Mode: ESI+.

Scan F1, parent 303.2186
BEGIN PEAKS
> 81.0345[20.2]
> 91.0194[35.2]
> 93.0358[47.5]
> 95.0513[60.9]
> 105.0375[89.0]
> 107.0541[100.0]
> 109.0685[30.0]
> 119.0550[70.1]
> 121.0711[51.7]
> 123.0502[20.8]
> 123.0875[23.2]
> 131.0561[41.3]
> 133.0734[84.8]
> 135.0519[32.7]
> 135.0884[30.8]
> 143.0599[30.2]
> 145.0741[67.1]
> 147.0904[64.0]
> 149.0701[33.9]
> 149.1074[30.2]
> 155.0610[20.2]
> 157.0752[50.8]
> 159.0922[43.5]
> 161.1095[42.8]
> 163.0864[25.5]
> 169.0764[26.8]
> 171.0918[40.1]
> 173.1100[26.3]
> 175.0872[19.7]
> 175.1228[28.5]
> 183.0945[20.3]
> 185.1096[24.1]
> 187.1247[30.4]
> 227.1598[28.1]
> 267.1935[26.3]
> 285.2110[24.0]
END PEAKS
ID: Fragments with one fitting formula: 171.0918 C11H11N2+, 159.0922 C10H11N2+, 149.1074 C9H13N2+, 143.0599 C9H7N2+. Commonly read as 159.0922 (tryptophan immonium), though other structures fit. Eluted at 3.8 min.

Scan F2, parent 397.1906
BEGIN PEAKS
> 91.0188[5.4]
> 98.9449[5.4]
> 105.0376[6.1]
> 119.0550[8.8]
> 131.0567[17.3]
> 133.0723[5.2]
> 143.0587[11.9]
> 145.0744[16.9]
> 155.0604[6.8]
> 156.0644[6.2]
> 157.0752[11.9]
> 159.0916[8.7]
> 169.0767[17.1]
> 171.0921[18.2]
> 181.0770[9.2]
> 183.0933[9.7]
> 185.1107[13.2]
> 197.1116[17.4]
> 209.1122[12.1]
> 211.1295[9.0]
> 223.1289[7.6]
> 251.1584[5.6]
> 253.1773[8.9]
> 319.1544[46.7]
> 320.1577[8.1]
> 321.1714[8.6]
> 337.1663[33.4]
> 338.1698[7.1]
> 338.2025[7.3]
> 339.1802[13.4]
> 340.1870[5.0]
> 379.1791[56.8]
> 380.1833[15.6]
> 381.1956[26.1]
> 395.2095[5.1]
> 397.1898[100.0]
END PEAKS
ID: Losses from the precursor: H2O to 379.1791. Fragments with one fitting formula: 171.0921 C11H11N2+, 169.0767 C11H9N2+, 159.0916 C10H11N2+. Commonly read as 159.0916 (tryptophan immonium), though other structures fit. Eluted at 3.8 min.

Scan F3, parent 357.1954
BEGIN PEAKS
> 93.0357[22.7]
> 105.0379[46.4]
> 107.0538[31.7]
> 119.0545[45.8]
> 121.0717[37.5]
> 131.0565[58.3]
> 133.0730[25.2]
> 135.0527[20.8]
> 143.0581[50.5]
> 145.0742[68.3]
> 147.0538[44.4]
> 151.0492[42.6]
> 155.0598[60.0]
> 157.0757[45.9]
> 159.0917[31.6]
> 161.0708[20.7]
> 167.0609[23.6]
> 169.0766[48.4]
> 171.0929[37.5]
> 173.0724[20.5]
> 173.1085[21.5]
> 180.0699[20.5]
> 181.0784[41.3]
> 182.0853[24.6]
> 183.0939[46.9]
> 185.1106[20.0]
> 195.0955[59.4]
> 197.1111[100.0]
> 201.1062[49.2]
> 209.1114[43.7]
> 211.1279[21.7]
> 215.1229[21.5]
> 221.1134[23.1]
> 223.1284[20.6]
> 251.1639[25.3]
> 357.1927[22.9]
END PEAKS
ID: Fragments with one fitting formula: 169.0766 C11H9N2+, 167.0609 C11H7N2+, 159.0917 C10H11N2+, 157.0757 C10H9N2+. Commonly read as 159.0917 (tryptophan immonium), though other structures fit. Eluted at 3.8 min.

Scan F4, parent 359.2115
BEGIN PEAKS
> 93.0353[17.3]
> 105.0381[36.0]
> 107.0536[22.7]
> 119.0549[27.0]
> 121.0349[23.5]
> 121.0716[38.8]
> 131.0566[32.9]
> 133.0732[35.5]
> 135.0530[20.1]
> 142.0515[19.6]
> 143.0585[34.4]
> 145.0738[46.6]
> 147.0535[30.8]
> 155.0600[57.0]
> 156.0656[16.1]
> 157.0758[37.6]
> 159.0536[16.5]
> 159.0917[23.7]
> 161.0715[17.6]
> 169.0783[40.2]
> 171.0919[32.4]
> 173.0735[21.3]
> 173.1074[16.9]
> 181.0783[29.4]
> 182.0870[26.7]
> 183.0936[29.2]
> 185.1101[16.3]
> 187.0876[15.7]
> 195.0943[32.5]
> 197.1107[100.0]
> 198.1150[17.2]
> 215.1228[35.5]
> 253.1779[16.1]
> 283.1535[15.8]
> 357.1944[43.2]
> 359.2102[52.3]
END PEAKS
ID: Fragments with one fitting formula: 173.1074 C11H13N2+, 171.0919 C11H11N2+, 159.0917 C10H11N2+, 157.0758 C10H9N2+. Commonly read as 159.0917 (tryptophan immonium), though other structures fit. Eluted at 3.8 min.

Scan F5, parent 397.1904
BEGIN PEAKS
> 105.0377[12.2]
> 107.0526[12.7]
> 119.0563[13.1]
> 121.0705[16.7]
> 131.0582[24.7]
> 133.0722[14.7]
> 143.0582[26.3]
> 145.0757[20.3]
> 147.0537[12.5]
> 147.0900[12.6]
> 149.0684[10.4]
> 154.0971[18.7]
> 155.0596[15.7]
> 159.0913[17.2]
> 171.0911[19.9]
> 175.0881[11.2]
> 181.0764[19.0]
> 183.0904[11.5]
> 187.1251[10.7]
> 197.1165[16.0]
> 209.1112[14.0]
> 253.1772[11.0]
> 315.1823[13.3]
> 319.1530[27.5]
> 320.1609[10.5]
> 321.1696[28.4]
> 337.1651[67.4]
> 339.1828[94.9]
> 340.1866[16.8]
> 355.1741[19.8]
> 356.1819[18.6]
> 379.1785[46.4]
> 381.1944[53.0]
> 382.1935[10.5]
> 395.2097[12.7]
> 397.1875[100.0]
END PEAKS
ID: Losses from the precursor: H2O to 379.1785. Fragments with one fitting formula: 171.0911 C11H11N2+, 159.0913 C10H11N2+, 154.0971 C7H12N3O+, 145.0757 C9H9N2+. Commonly read as 159.0913 (tryptophan immonium), though other structures fit. Eluted at 3.8 min.

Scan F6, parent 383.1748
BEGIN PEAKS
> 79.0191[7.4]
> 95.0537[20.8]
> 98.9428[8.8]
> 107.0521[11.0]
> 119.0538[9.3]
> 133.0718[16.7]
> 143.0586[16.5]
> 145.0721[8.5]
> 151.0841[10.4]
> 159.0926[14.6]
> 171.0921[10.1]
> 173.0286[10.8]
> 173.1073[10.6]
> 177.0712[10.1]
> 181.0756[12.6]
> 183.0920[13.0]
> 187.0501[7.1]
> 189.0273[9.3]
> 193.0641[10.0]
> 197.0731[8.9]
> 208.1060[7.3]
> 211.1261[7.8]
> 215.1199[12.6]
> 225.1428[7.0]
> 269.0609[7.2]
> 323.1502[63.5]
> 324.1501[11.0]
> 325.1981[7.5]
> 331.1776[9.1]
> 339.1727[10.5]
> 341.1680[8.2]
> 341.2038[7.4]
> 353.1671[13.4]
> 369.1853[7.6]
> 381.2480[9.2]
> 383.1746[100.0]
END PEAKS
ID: Fragments with one fitting formula: 173.1073 C11H13N2+, 171.0921 C11H11N2+. Eluted at 3.8 min.

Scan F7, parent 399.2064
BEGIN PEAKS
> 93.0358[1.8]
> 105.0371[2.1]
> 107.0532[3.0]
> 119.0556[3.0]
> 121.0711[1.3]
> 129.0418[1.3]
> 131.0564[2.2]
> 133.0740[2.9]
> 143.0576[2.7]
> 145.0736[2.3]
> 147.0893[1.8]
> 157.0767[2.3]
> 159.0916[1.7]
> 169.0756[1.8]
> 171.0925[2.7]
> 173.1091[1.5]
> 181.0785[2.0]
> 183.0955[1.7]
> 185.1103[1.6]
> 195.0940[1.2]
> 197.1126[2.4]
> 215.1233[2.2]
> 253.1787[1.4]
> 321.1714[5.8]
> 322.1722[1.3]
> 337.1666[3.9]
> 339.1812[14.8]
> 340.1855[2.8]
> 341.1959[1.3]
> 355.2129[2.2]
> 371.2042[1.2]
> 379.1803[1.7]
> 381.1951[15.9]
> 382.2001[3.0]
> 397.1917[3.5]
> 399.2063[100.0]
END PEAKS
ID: Losses from the precursor: H2O to 381.1951. Fragments with one fitting formula: 159.0916 C10H11N2+. Eluted at 3.9 min.

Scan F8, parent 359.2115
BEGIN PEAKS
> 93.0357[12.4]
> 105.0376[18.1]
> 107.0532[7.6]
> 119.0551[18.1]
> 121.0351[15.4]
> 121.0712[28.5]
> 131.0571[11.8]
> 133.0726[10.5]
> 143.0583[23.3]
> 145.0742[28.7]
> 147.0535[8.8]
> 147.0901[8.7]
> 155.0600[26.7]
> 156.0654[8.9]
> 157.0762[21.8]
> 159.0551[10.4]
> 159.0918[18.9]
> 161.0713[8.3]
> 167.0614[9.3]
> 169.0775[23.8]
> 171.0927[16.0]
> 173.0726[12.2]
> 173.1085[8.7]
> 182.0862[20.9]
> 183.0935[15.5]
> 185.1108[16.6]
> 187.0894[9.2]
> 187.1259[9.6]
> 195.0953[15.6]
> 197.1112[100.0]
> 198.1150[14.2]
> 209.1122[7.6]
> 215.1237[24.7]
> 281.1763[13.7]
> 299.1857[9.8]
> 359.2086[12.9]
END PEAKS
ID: Fragments with one fitting formula: 159.0918 C10H11N2+, 157.0762 C10H9N2+. Commonly read as 159.0918 (tryptophan immonium), though other structures fit. Eluted at 3.9 min.

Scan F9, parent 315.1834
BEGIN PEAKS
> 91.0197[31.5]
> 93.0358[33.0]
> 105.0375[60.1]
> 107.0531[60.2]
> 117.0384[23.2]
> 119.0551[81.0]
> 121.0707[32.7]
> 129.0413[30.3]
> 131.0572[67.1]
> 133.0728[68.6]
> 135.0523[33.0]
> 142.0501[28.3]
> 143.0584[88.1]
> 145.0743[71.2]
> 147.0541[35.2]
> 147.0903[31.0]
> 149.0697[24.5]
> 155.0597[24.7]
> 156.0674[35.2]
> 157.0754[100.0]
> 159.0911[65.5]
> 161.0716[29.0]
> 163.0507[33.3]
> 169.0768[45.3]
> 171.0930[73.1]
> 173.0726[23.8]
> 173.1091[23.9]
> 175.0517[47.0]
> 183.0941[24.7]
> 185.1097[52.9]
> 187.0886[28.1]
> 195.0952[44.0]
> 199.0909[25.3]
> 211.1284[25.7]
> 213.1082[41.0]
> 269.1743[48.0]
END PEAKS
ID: Fragments with one fitting formula: 159.0911 C10H11N2+, 157.0754 C10H9N2+. Commonly read as 159.0911 (tryptophan immonium), though other structures fit. Eluted at 3.9 min.

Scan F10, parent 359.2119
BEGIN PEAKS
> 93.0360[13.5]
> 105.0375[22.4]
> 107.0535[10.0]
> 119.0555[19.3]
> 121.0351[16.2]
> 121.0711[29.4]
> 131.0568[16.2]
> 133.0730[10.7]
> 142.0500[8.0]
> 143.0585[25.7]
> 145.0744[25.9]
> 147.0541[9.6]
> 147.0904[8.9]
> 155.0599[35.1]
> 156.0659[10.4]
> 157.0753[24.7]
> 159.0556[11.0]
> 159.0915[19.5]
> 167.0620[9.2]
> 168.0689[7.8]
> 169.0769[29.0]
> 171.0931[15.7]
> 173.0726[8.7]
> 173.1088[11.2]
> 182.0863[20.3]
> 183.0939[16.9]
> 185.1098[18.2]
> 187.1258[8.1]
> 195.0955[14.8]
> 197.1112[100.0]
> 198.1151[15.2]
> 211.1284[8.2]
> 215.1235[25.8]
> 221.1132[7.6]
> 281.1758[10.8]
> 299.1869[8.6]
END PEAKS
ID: Fragments with one fitting formula: 159.0915 C10H11N2+, 142.0500 C6H8NO3+. Commonly read as 159.0915 (tryptophan immonium), though other structures fit. Eluted at 3.9 min.

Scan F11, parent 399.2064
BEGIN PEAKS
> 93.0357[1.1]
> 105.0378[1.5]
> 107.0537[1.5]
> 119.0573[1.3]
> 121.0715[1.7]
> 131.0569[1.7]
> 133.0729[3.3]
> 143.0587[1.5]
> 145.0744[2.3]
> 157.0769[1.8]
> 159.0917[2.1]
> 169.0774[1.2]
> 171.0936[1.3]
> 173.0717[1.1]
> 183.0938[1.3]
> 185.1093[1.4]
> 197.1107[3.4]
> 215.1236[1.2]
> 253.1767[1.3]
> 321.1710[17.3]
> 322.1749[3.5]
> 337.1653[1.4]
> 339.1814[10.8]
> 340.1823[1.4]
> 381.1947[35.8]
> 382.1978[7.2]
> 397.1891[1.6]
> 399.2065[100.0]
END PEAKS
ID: Losses from the precursor: H2O to 381.1947. Fragments with one fitting formula: 159.0917 C10H11N2+. Eluted at 3.9 min.

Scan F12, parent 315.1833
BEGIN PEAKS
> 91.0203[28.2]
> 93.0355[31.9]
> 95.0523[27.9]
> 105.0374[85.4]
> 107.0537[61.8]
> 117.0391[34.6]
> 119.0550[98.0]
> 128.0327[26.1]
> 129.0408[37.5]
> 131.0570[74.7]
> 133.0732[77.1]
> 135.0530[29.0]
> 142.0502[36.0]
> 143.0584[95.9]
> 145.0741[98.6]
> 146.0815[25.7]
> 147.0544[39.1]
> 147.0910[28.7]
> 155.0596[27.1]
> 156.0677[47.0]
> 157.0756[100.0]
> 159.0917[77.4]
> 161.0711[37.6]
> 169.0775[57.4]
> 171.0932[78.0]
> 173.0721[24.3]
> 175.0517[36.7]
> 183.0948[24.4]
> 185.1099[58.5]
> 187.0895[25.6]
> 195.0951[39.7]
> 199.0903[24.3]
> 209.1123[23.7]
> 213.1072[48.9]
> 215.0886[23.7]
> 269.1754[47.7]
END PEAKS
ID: Fragments with one fitting formula: 159.0917 C10H11N2+, 157.0756 C10H9N2+. Commonly read as 159.0917 (tryptophan immonium), though other structures fit. Eluted at 3.9 min.

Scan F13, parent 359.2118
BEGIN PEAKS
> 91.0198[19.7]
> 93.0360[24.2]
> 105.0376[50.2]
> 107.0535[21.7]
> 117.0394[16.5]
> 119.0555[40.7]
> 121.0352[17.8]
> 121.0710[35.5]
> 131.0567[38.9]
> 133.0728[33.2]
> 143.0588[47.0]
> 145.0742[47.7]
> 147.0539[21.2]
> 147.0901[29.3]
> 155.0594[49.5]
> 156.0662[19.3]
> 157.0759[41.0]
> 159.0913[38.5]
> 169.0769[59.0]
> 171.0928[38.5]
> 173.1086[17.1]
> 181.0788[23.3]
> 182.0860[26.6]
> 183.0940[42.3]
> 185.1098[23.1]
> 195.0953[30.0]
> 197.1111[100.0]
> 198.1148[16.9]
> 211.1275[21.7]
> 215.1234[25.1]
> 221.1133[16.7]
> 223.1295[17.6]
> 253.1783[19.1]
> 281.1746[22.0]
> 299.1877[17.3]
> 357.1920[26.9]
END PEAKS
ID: Fragments with one fitting formula: 159.0913 C10H11N2+, 157.0759 C10H9N2+. Commonly read as 159.0913 (tryptophan immonium), though other structures fit. Eluted at 3.9 min.

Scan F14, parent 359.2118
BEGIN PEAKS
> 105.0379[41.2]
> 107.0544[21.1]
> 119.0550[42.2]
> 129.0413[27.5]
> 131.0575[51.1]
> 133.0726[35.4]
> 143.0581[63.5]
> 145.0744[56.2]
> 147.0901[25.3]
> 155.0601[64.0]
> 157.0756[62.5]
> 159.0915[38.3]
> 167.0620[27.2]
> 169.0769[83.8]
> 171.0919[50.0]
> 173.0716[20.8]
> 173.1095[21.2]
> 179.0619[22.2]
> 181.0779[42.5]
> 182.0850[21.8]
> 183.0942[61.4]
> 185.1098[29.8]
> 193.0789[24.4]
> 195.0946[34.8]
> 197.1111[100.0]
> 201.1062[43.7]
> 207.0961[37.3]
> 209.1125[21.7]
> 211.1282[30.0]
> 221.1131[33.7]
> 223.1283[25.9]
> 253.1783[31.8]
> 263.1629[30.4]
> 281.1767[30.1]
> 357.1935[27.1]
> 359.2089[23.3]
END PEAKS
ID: Fragments with one fitting formula: 171.0919 C11H11N2+, 159.0915 C10H11N2+, 157.0756 C10H9N2+. Commonly read as 159.0915 (tryptophan immonium), though other structures fit. Eluted at 3.9 min.

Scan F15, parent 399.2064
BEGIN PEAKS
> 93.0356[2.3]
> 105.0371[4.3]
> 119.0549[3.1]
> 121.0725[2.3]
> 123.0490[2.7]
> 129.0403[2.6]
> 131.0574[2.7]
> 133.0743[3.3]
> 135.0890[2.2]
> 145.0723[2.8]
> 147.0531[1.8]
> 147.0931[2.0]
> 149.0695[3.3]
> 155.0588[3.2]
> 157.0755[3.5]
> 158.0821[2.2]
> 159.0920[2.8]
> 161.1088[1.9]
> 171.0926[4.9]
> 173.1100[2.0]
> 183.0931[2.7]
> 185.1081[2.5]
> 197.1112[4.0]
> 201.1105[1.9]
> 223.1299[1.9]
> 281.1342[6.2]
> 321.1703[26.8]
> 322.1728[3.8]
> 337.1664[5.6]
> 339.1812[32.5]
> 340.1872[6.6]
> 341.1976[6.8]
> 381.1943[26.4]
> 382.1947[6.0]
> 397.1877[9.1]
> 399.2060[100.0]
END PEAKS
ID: Losses from the precursor: H2O to 381.1943. Fragments with one fitting formula: 159.0920 C10H11N2+, 157.0755 C10H9N2+. Eluted at 3.9 min.

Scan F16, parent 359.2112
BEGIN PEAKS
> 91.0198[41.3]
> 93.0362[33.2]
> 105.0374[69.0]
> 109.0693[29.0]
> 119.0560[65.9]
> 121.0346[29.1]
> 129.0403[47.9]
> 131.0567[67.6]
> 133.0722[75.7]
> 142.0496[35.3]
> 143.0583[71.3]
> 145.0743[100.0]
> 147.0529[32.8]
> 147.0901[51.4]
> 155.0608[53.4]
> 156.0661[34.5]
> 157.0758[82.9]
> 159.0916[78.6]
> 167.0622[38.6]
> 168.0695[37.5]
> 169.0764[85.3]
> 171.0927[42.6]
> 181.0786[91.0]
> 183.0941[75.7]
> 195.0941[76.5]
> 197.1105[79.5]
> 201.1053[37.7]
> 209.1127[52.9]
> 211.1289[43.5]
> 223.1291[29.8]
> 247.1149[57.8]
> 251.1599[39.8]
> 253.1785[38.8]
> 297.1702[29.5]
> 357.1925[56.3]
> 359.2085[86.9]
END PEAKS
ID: Fragments with one fitting formula: 169.0764 C11H9N2+, 159.0916 C10H11N2+, 157.0758 C10H9N2+, 155.0608 C10H7N2+, 142.0496 C6H8NO3+. Commonly read as 159.0916 (tryptophan immonium), though other structures fit. Eluted at 4.0 min.

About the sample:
Organism or sample type: Sarcophyton glaucum
MS platform: maXis
Latitude and longitude as deposited: 7.18 N, 134.36 E
Material: soft coral tissue, dried
Genotype: clade F
Method: C18 reverse phase, ESI positive, maXis
Extract: dichloromethane-methanol (1:1)
Dataset: Sarcophyton coral samples from Palau
Tags: coral
